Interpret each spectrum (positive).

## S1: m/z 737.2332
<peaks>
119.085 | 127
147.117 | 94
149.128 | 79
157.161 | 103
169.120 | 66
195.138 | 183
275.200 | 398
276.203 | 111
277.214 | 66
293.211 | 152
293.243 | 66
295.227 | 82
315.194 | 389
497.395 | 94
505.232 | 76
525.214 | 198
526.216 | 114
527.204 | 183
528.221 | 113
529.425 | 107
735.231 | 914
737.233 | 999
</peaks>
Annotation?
Low-mass fragments fit 149.128 C6H17N2O2+, 147.117 C11H15+, 119.085 C9H11+. RT = 9.4 min

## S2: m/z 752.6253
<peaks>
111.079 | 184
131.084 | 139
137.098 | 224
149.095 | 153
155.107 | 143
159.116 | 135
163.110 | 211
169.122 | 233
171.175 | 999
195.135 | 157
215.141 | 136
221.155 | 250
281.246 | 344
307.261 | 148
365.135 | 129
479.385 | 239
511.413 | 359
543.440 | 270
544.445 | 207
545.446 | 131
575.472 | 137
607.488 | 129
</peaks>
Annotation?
Low-mass fragments fit 171.175 C11H23O+, 159.116 C12H15+, 155.107 C9H15O2+. RT = 10.0 min

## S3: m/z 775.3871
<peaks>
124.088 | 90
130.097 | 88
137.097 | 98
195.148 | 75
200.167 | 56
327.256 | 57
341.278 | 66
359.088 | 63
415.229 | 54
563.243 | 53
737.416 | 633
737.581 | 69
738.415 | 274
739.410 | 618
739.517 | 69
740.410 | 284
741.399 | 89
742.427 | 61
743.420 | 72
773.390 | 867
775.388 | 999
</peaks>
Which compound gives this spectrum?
Neutral losses: H2S to 741.399, HCl to 739.410. Low-mass fragments fit 137.097 C9H13O+. RT = 9.0 min

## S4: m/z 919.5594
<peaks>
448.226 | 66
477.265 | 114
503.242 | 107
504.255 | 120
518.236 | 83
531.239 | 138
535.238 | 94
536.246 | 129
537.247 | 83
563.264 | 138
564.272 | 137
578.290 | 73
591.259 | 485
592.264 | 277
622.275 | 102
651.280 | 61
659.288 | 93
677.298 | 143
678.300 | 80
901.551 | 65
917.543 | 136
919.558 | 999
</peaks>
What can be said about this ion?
Best ion formula, uncertain: C55H75N4O8+. (p = 0.50). RT = 11.5 min.
Peaks:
  448.226 C31H30NO2+
  504.255 C34H34NO3+
  518.236 C25H34N4O8+•
  535.238 C34H33NO5+•
  536.246 C34H34NO5+
  578.290 C37H40NO5+
  591.259 C35H35N4O5+
  592.264 C32H38N3O8+
  622.275 C36H38N4O6+•
  651.280 C37H39N4O7+
  659.288 C41H41NO7+•
  677.298 C39H41N4O7+
  678.300 C39H42N4O7+•
  901.551 C55H73N4O7+ (loss of H2O)
  919.558 C55H75N4O8+ precursor

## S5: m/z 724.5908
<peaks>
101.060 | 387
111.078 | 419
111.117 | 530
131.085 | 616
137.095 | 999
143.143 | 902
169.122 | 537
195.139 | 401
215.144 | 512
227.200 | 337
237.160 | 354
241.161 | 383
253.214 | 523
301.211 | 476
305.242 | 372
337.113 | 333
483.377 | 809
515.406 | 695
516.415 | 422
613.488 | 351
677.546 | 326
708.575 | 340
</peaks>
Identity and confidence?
Low-mass fragments fit 143.143 C9H19O+, 111.117 C8H15+. RT = 9.4 min

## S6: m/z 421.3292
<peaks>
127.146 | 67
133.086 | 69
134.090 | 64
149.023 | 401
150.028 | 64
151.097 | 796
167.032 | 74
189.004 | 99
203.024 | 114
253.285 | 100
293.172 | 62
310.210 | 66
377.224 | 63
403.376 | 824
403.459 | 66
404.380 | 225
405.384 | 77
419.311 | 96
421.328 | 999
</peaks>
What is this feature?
Best ion formula, uncertain: C24H46NaO4+. A better scan would help confirm this. RT = 10.3 min

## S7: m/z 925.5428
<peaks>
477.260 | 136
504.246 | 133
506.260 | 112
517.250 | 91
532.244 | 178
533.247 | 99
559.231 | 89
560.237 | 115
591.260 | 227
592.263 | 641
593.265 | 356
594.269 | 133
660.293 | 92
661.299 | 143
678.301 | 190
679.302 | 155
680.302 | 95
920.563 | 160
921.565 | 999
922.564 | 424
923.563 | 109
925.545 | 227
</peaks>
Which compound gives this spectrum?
Best ion formula, uncertain: C55H74N4NaO7+. This ion alone may not settle the call. (p = 0.68). RT = 10.8 min.
Peaks:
  592.263 C35H39NNaO6+
  679.302 C43H44NaO6+
  680.302 C42H43NNaO6+
  925.545 C55H74N4NaO7+ precursor

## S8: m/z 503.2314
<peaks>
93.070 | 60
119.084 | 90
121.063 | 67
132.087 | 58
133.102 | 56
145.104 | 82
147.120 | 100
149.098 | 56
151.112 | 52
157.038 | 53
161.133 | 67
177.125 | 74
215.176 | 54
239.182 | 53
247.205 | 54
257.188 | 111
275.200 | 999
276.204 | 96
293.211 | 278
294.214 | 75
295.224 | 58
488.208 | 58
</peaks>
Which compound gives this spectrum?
Low-mass fragments fit 161.133 C12H17+, 151.112 C10H15O+, 133.102 C10H13+, 93.070 C7H9+. RT = 9.0 min

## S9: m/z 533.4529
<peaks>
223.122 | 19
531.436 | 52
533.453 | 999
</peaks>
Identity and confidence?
Best ion formula, uncertain: C32H62NaO4+. This ion alone may not settle the call. RT = 9.7 min

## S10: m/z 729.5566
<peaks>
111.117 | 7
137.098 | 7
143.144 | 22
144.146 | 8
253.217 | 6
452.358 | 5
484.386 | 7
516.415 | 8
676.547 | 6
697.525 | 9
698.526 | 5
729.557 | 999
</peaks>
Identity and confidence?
Low-mass fragments fit 143.144 C9H19O+, 111.117 C8H15+. RT = 8.8 min

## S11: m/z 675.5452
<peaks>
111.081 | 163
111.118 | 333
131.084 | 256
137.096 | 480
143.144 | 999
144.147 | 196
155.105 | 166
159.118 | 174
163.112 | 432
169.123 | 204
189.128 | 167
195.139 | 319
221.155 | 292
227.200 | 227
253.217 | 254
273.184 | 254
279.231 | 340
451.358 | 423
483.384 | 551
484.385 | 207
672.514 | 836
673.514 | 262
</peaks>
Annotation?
Low-mass fragments fit 169.123 C10H17O2+, 163.112 C11H15O+, 159.118 C12H15+, 143.144 C9H19O+, 111.081 C7H11O+. RT = 8.9 min

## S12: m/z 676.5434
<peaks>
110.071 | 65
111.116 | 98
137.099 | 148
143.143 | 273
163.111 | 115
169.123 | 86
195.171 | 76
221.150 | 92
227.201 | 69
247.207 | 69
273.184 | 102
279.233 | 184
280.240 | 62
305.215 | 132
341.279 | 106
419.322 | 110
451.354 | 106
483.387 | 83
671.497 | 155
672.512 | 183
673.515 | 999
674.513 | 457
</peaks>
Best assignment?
Low-mass fragments fit 169.123 C10H17O2+, 143.143 C9H19O+, 111.116 C8H15+, 110.071 C5H8N3+. RT = 8.8 min

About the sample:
Sample origin: Cyanobacteria
MS platform: maXis
Study design: A library of fractions from cyanobacterial collections was profiled by LC-MS/MS for natural product discovery on plates 32, 33 and 34. Runs are fractions of different collections plus solvent blanks; no experimental groups are compared.
Study: Cyanobacteria Plate 32 33 34
Accession: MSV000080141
